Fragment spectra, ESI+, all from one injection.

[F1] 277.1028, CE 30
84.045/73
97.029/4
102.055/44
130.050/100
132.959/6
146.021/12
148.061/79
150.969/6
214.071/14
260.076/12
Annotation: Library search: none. No formula scored well. Fragments with one fitting formula: 130.050 C5H8NO3+, 102.055 C4H8NO2+, 84.045 C4H6NO+. Retention 83 s.

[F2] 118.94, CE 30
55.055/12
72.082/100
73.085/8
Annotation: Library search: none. No formula scored well. Retention 80 s.

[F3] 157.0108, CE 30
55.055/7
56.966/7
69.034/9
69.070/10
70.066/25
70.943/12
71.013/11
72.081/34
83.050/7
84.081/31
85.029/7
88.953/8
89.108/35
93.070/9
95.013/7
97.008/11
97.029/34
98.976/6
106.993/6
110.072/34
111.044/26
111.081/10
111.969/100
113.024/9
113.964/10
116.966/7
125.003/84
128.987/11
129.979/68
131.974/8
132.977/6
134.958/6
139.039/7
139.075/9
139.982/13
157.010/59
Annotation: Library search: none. No formula scored well. Fragments with one fitting formula: 85.029 C4H5O2+, 71.013 C3H3O2+. Retention 78 s.

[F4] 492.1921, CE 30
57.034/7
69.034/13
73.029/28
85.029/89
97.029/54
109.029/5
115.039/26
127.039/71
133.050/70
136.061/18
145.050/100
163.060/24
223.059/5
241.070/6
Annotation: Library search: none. No formula scored well. Fragments with one fitting formula: 115.039 C5H7O3+, 97.029 C5H5O2+, 85.029 C4H5O2+, 73.029 C3H5O2+, 69.034 C4H5O+, 57.034 C3H5O+. Retention 78 s.

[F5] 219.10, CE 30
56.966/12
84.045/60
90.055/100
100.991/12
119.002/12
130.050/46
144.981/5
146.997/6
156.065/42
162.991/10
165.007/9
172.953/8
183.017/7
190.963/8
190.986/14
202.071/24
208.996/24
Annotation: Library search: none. No formula scored well. Fragments with one fitting formula: 90.055 C3H8NO2+, 84.045 C4H6NO+. Retention 78 s.

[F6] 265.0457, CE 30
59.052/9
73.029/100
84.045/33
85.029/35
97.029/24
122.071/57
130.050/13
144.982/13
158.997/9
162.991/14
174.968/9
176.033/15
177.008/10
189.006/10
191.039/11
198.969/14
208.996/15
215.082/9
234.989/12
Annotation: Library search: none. No formula scored well. Fragments with one fitting formula: 97.029 C5H5O2+, 85.029 C4H5O2+, 84.045 C4H6NO+, 73.029 C3H5O2+. Retention 82 s.

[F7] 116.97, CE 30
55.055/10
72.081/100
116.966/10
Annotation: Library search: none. No formula scored well. Retention 79 s.

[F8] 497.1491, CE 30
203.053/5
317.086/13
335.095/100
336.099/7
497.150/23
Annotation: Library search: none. No formula scored well. Retention 77 s.

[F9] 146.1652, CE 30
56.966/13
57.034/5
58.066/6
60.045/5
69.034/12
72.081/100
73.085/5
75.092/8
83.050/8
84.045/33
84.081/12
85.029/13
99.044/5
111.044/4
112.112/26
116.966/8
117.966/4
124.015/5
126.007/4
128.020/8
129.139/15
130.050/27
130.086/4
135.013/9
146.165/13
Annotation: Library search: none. No formula scored well. Fragments with one fitting formula: 129.139 C7H17N2+, 75.092 C3H11N2+, 72.081 C4H10N+, 58.066 C3H8N+. Retention 79 s.

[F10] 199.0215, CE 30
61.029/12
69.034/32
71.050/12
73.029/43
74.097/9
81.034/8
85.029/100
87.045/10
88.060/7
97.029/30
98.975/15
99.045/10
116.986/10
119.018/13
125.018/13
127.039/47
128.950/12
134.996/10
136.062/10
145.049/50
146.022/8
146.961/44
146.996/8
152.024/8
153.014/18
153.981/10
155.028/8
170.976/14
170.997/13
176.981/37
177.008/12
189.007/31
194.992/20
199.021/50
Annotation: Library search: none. No formula scored well. Fragments with one fitting formula: 99.045 C5H7O2+, 87.045 C4H7O2+, 85.029 C4H5O2+, 73.029 C3H5O2+, 71.050 C4H7O+, 69.034 C4H5O+, 61.029 C2H5O2+. Retention 80 s.

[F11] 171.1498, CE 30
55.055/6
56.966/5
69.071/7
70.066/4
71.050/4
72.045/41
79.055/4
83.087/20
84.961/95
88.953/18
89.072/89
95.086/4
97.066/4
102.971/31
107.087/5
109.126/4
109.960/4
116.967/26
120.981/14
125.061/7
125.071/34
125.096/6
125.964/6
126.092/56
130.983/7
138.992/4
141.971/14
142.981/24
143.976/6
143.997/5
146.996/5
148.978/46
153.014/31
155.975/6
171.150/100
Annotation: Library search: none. No formula scored well. Fragments with one fitting formula: 126.092 C7H12NO+, 89.072 C3H9N2O+, 83.087 C6H11+, 72.045 C3H6NO+, 69.071 C5H9+, 55.055 C4H7+. The spectrum may be mixed. Retention 77 s.

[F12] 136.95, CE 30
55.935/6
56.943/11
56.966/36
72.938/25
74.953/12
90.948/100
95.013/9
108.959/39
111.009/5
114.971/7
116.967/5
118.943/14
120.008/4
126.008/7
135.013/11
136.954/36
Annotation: Likely inorganic or metal-containing ion. Retention 80 s.

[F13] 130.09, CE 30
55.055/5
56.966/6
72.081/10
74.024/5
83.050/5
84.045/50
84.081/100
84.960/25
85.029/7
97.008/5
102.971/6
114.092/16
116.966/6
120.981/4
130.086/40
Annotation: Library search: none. No formula scored well. Retention 81 s.

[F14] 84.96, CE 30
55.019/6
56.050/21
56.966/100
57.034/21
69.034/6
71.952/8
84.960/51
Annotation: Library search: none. No formula scored well. Retention 81 s.

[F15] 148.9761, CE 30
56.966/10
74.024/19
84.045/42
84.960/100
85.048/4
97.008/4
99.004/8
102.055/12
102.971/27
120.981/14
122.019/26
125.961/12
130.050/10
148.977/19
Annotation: Likely inorganic or metal-containing ion. Retention 79 s.

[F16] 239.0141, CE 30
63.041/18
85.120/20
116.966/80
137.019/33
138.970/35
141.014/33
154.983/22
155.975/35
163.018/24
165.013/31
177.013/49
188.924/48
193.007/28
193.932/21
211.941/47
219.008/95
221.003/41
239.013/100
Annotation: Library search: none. No formula scored well. The spectrum may be mixed. Retention 83 s.

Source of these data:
Organism: Zea mays
MS platform: Thermo Q Exactive Orbitrap
Method: positive mode
Time: 16 days after pollination
Treatment: control temperature (normal day / normal night)
Material: Maize kernel
Sample: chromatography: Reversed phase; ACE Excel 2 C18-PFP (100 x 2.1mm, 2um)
Project: 2014 Biotron Experiment Metabolites
